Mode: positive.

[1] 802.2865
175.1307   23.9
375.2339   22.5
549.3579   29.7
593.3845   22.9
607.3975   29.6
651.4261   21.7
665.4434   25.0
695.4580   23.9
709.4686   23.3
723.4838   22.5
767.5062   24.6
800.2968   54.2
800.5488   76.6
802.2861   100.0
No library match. No confident formula. Eluted at 11.2 min.

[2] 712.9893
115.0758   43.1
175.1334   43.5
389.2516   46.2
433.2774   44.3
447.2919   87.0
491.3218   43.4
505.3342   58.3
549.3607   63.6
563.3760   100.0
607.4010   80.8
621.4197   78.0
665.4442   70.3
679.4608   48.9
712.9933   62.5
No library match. No confident formula. By mass alone: 115.0758 C6H11O2+. Eluted at 10.6 min.

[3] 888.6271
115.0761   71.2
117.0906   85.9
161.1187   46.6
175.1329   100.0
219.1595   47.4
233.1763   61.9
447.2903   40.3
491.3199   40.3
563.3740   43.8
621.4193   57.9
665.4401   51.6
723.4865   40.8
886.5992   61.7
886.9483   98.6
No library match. No confident formula. By mass alone: 115.0761 C6H11O2+. Eluted at 10.3 min.

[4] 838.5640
115.0755   29.8 = C6H11O2+
117.0904   29.1 = C6H13O2+
161.1172   38.2
173.1166   39.4
175.1328   40.9
563.3743   34.2
607.4063   27.6
665.4376   27.6
679.4662   27.7
767.5027   27.9
836.5804   33.5
836.8237   42.2
837.0621   62.2
838.5630   100.0 = C46H80NO12+ (precursor)
Ion formula probably C46H80NO12+. Another ion of the same compound would help confirm this. (p = 0.54). Eluted at 10.8 min.

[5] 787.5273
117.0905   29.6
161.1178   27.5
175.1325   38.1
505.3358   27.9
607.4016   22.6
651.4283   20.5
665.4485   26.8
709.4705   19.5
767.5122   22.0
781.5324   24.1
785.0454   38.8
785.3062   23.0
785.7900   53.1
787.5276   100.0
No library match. No confident formula. Eluted at 10.5 min.

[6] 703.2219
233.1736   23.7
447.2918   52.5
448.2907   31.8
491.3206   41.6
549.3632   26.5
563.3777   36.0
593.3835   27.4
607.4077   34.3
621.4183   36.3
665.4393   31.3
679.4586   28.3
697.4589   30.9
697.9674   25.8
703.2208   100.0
Ion formula probably C32H40NaO16+. Eluted at 11.6 min.

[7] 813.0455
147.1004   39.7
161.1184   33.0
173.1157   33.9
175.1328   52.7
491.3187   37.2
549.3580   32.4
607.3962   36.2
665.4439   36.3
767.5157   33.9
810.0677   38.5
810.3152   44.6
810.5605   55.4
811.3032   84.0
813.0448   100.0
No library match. No confident formula. Eluted at 10.6 min.

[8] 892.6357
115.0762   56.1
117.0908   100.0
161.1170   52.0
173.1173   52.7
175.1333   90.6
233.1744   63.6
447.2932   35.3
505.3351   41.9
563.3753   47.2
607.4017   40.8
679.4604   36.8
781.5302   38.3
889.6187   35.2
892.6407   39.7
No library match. No confident formula. By mass alone: 115.0762 C6H11O2+. Eluted at 10.3 min.

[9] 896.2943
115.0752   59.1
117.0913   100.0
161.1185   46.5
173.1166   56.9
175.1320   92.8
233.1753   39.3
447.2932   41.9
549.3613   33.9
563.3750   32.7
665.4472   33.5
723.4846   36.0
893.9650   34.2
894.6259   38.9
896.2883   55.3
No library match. No confident formula. By mass alone: 117.0913 C6H13O2+. Eluted at 10.1 min.

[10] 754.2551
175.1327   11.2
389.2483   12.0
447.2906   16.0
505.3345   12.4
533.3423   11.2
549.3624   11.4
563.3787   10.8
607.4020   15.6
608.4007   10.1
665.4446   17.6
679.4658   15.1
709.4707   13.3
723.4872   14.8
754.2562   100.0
Ion formula probably C34H44NO18+. Eluted at 12.2 min.

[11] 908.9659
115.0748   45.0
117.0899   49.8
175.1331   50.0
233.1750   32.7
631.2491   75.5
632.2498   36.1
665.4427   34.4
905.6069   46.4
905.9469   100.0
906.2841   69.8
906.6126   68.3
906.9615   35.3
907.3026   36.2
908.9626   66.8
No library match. No confident formula. Eluted at 11.3 min.

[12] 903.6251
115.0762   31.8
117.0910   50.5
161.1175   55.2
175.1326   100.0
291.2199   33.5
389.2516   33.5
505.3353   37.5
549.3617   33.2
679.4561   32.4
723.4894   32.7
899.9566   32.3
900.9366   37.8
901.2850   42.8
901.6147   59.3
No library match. No confident formula. By mass alone: 115.0762 C6H11O2+. Eluted at 10.4 min.

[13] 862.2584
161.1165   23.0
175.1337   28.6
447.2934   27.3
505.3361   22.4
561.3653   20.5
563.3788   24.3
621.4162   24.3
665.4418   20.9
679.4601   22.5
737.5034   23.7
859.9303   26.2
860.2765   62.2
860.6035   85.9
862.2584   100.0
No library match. No confident formula. Eluted at 10.7 min.

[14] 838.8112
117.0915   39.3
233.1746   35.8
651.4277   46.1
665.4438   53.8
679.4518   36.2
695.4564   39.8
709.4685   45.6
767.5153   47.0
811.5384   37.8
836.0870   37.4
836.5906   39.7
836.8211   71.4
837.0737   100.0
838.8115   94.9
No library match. No confident formula. By mass alone: 117.0915 C6H13O2+. Eluted at 11.4 min.

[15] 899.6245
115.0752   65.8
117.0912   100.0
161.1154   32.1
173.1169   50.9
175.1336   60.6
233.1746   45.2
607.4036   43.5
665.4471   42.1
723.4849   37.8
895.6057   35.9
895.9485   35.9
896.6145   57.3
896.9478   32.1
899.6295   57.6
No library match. No confident formula. Eluted at 10.2 min.

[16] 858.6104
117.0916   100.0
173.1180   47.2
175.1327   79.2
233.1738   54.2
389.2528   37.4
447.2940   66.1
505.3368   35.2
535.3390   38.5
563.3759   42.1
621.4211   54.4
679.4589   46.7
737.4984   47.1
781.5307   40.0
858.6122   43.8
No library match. No confident formula. By mass alone: 117.0916 C6H13O2+. Eluted at 10.1 min.

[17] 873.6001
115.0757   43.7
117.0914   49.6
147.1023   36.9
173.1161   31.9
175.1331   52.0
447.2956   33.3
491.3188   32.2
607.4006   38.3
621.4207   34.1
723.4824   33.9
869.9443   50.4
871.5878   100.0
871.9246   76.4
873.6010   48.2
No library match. No confident formula. By mass alone: 147.1023 C7H15O3+, 117.0914 C6H13O2+, 115.0757 C6H11O2+. Eluted at 10.9 min.

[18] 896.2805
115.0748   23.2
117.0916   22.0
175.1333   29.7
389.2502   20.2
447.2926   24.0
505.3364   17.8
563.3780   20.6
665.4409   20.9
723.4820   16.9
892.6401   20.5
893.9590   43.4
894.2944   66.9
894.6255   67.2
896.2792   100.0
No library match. No confident formula. By mass alone: 117.0916 C6H13O2+. Eluted at 10.6 min.

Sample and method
Species: Cyanobacteria
Instrument: maXis
Dataset: Cyanobacteria Plate 32 33 34
Tags: cyanobacterial extracts
Repository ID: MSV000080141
